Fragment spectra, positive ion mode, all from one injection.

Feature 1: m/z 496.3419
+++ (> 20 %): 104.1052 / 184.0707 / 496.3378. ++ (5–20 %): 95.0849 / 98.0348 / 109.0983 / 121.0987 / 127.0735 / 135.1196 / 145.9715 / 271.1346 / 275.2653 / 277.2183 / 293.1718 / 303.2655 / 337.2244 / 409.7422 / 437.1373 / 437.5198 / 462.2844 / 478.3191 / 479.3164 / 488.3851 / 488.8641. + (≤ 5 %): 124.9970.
Composition C24H51NO7P+; not identified further. Eluted at 5.8 min.

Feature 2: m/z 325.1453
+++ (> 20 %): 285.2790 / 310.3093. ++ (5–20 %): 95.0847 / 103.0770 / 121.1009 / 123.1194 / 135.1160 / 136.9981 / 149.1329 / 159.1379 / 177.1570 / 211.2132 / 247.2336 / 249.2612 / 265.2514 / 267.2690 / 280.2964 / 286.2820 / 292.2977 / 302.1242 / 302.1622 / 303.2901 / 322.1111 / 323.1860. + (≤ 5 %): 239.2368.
Best ion formula, uncertain: C20H21O4+. A better scan would help confirm this. Some main peaks are unassigned, so the spectrum may be mixed. Eluted at 5.9 min.

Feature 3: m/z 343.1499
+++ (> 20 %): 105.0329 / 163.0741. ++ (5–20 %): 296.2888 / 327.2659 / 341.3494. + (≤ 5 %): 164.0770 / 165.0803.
Likely Di(propylene glycol) dibenzoate, CC(COCC(C)OC(=O)c1ccccc1)OC(=O)c1ccccc1 or a close isomer (C20H22O5, [M+H]+). Class: Benzene and substituted derivatives. Eluted at 5.9 min.
Ranked candidates for C20H22O5 [M+H]+: Di(propylene glycol) dibenzoate, CC(COCC(C)OC(=O)c1ccccc1)OC(=O)c1ccccc1 21%; 2-(2-benzoyloxypropoxy)propyl benzoate, CC(COC(=O)c1ccccc1)OCC(C)OC(=O)c1ccccc1 10%; 3-(3-benzoyloxypropoxy)propyl benzoate, O=C(OCCCOCCCOC(=O)c1ccccc1)c1ccccc1 9%; 2-(1-benzoyloxypropan-2-yloxy)propyl benzoate, CC(COC(=O)c1ccccc1)OC(C)COC(=O)c1ccccc1 8%; other 52%
Peak formulas, by exact mass: 163.0741 = C10H11O2+; 105.0329 = C7H5O+

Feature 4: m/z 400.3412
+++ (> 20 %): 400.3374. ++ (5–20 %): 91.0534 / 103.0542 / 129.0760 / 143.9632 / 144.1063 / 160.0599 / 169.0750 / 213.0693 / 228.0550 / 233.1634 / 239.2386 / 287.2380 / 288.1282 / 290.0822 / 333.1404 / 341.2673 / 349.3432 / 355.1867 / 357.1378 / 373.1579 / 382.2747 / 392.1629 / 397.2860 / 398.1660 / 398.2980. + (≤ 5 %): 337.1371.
Best ion formula, uncertain: C23H46NO4+. Eluted at 6.0 min.

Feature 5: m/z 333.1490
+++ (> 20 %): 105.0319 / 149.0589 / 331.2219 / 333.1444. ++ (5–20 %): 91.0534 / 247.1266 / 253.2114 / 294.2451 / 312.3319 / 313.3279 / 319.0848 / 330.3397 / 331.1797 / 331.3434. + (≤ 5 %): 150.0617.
Best ion formula, uncertain: C20H22NaO3+. Another ion of the same compound would help confirm this. Eluted at 6.0 min.

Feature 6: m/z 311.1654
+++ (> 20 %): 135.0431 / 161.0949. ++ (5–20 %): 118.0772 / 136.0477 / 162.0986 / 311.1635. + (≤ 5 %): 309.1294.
Tentatively Avobenzone, COc1ccc(C(=O)CC(=O)c2ccc(C(C)(C)C)cc2)cc1 (C20H22O3, [M+H]+). A better scan would help confirm this. Eluted at 6.0 min.
Ranked candidates for C20H22O3 [M+H]+: Avobenzone, COc1ccc(C(=O)CC(=O)c2ccc(C(C)(C)C)cc2)cc1 51%; other 49%
Peak formulas, by exact mass: 311.1635 = C20H23O3+ precursor; 161.0949 = C11H13O+; 135.0431 = C8H7O2+

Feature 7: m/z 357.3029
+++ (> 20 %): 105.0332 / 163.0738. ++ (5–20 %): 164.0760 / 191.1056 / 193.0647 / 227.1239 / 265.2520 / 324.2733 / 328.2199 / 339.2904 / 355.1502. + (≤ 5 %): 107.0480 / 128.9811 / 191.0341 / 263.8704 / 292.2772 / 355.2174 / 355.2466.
Best ion formula, uncertain: C21H41O4+. A better scan would help confirm this. Eluted at 6.0 min.

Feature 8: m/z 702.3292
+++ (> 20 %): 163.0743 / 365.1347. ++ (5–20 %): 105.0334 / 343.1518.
Tentatively Di(propylene glycol) dibenzoate, CC(COCC(C)OC(=O)c1ccccc1)OC(=O)c1ccccc1 or a related isomer (C20H22O5, [2M+NH4]+). Another ion of the same compound would help confirm this. Eluted at 6.0 min.
Peak formulas, by exact mass: 343.1518 = C20H23O5+; 163.0743 = C10H11O2+; 105.0334 = C7H5O+

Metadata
Species: Homo sapiens
Instrument: maXis
Material: skin swab
Title: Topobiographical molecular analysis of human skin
